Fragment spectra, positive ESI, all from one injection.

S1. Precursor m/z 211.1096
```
98.9843:100% <H4O4P+>
90.9768:15%
80.9481:15%
167.1545:14%
82.9451:12%
88.0758:10%
141.1390:9%
139.1232:8%
57.0705:7% <C4H9+>
151.1120:6%
195.1235:6%
91.8896:6%
83.0857:6% <C6H11+>
70.0655:6%
149.0600:5%
89.0597:4%
109.0651:4% <C7H9O+>
121.1012:4%
97.1015:4% <C7H13+>
152.0715:4%
```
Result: Tentatively Di-n-butyl phosphate, CCCCOP(=O)(O)OCCCC or a related isomer (C8H19O4P, [M+H]+). Class: Organic phosphoric acids and derivatives. (p = 0.65). Elutes at 316 s.
Chance of each structure for C8H19O4P [M+H]+: Di-n-butyl phosphate, CCCCOP(=O)(O)OCCCC (0.39); 2-Ethylhexyl dihydrogen phosphate, CCCCC(CC)COP(=O)(O)O (0.08); Octyl dihydrogen phosphate, CCCCCCCCOP(=O)(O)O (0.06); other (0.47)

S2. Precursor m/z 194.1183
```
194.1182:100% <C11H16NO2+ precursor>
89.0598:83%
135.1172:74% <C10H15+>
135.0443:42% <C8H7O2+>
58.0656:21% <C3H8N+>
133.0864:18%
130.0172:17%
149.0601:17% <C9H9O2+>
149.9618:15%
172.9779:14%
136.1208:13%
73.0287:10% <C3H5O2+>
131.9514:9%
124.0871:8%
60.0448:8% <C2H6NO+>
126.9723:7%
93.0699:7% <C7H9+>
107.0857:6% <C8H11+>
131.9744:6%
119.9511:6%
153.0915:5% <C9H13O2+>
83.9299:5%
109.9589:5%
112.0065:5%
92.1142:4%
```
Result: Tentative composition C11H16NO2+. (p = 0.80). Elutes at 318 s.
Chance of each structure: (3-carboxyphenyl)methyl-trimethylazanium, C[N+](C)(C)Cc1cccc(C(=O)O)c1 as [M]+ (0.30); (4-carboxyphenyl)methyl-trimethylazanium, C[N+](C)(C)Cc1ccc(C(=O)O)cc1 as [M]+ (0.17); 1,3-Benzodioxolylbutanamine, CCC(N)Cc1ccc2c(c1)OCO2 as [M+H]+ (0.07); other (0.46)

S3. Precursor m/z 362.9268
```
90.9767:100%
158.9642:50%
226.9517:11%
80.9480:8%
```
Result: Likely salt cluster ion: C5H5O10Na6+. (p = 0.94). Elutes at 319 s.

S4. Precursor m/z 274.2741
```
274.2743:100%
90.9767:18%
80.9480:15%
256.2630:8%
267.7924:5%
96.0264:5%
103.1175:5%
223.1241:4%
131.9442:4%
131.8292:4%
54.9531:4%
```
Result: Tentative composition C16H36NO2+. Elutes at 319 s.

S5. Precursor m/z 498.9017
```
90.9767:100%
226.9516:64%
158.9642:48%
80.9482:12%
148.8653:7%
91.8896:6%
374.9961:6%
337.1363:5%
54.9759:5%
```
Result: Likely salt cluster ion: C7H3O10F6Na6+. (p = 0.96). Elutes at 322 s.

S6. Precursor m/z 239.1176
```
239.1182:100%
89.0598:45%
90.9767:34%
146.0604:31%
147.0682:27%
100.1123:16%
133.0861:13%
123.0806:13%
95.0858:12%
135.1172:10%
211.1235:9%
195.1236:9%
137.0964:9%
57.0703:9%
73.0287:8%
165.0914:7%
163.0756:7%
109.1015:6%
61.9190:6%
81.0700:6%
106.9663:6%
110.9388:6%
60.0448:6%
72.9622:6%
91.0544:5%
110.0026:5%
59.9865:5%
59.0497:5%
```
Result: Tentative composition C15H15N2O+. The call may need more than this one scan. Elutes at 322 s.

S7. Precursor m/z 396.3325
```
89.0598:100% <C4H9O2+>
133.0864:44% <C6H13O3+>
85.1015:27% <C6H13+>
71.0860:21% <C5H11+>
57.0705:16% <C4H9+>
239.1496:16% <C10H23O6+>
379.3058:9% <C20H43O6+>
177.1129:8% <C8H17O4+>
263.2024:7%
249.2364:7%
117.1553:7%
71.0534:6%
```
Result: Tentatively 2-[2-[2-[2-(2-decoxyethoxy)ethoxy]ethoxy]ethoxy]ethanol, CCCCCCCCCCOCCOCCOCCOCCOCCO or a related isomer (C20H42O6, [M+NH4]+). Class: Organooxygen compounds. (p = 0.51). Elutes at 323 s.
Chance of each structure for C20H42O6 [M+NH4]+: 2-[2-[2-[2-(2-decoxyethoxy)ethoxy]ethoxy]ethoxy]ethanol, CCCCCCCCCCOCCOCCOCCOCCOCCO (0.51); CCCCC(C)CCCCOCCOCCOCCOCCOCCO (0.06); CCCCCCC(C)CCOCCOCCOCCOCCOCCO (0.05); CC(C)CCCCCCCOCCOCCOCCOCCOCCO (0.04); CCCCCC(C)CCCOCCOCCOCCOCCOCCO (0.04); other (0.30)

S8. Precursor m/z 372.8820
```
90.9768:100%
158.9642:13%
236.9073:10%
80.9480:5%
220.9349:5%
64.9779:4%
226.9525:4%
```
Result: Likely inorganic or metal-containing ion. (p = 0.80). Elutes at 326 s.

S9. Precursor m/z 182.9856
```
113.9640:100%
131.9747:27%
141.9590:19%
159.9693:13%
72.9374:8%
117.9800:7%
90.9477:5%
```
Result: Likely inorganic or metal-containing ion. (p = 0.80). Elutes at 328 s.

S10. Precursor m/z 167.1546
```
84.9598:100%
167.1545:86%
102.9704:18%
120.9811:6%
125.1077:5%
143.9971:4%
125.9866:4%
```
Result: Tentative composition C10H19N2+. The call may need more than this one scan. Much of the strong signal is not assigned to this ion. Elutes at 328 s.

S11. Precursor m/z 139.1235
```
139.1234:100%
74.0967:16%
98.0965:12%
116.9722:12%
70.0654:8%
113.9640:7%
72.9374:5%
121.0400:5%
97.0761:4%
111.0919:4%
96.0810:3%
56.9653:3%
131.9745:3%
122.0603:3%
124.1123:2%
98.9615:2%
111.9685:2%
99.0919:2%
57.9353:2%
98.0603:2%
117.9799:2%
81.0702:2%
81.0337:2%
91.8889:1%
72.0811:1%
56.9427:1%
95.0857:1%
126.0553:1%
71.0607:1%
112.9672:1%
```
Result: Tentative composition C8H15N2+. The call may need more than this one scan. Elutes at 331 s.

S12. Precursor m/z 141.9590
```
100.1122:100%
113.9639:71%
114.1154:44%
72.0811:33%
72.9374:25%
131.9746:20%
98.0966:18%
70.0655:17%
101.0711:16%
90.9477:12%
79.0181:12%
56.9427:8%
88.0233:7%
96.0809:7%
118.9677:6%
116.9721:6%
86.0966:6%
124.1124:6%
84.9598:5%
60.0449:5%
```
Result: Precursor loses CO to 113.9639. Elutes at 332 s.

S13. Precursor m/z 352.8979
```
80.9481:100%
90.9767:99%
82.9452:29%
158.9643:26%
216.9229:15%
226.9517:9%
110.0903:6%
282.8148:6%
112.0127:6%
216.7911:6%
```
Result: Likely inorganic or metal-containing ion. (p = 0.80). Elutes at 334 s.

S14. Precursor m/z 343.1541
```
163.0755:100% <C10H11O2+>
105.0337:83% <C7H5O+>
80.9481:15%
90.9767:15%
164.0789:12%
89.0598:8%
106.0371:6%
133.0862:6%
82.9450:5%
```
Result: Tentatively Di(propylene glycol) dibenzoate, CC(COCC(C)OC(=O)c1ccccc1)OC(=O)c1ccccc1 or a related isomer (C20H22O5, [M+H]+). Class: Benzene and substituted derivatives. A better scan would help confirm this. (p = 0.68). Elutes at 335 s.
Chance of each structure for C20H22O5 [M+H]+: Di(propylene glycol) dibenzoate, CC(COCC(C)OC(=O)c1ccccc1)OC(=O)c1ccccc1 (0.39); 2-(2-benzoyloxypropoxy)propyl benzoate, CC(COC(=O)c1ccccc1)OCC(C)OC(=O)c1ccccc1 (0.16); 3-(3-benzoyloxypropoxy)propyl benzoate, O=C(OCCCOCCCOC(=O)c1ccccc1)c1ccccc1 (0.11); 2-(1-benzoyloxypropan-2-yloxy)propyl benzoate, CC(COC(=O)c1ccccc1)OC(C)COC(=O)c1ccccc1 (0.05); 1-(1-benzoyloxypropoxy)propyl benzoate, CCC(OC(=O)c1ccccc1)OC(CC)OC(=O)c1ccccc1 (0.04); other (0.25)

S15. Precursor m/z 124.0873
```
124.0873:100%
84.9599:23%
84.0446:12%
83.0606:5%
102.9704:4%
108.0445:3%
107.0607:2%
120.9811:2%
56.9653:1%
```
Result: Tentative composition C6H10N3+. The call may need more than this one scan. Elutes at 336 s.

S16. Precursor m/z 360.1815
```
163.0755:100% <C10H11O2+>
105.0337:47% <C7H5O+>
164.0789:12%
```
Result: Tentative composition C20H26NO5+. This ion alone may not settle the call. (p = 0.80). Elutes at 337 s.

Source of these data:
Species: Mus musculus
Acquired on: Q Exactive
Preparation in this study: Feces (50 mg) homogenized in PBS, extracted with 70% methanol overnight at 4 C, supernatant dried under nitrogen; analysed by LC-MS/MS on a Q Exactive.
Material: feces
Dataset: Mono-Colonized GF Reporter Mice
